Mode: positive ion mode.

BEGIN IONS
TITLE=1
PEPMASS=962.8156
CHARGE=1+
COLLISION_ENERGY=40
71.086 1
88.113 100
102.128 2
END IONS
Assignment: Ion formula probably C62H108NO6+. (p = 0.79). Retention 904 s.

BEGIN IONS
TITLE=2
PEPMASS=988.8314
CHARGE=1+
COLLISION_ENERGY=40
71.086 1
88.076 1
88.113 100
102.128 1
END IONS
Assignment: Ion formula probably C64H110NO6+. This scan alone may not settle the call. (p = 0.76). Retention 915 s.

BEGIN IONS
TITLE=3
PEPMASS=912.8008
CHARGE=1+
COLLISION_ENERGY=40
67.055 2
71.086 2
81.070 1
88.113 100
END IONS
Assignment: Ion formula probably C58H106NO6+. (p = 0.86). Retention 916 s.

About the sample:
Sample origin: Mus musculus
MS platform: Thermo Q Exactive Plus Orbitrap
Treatment: sham surgery (control)
Method: positive ion mode, reversed phase C18
Time: 3 days post-surgery
Genotype: Fgf21 floxed control (wild type)
Material: heart
This injection: timepoint: 3 Days
Study: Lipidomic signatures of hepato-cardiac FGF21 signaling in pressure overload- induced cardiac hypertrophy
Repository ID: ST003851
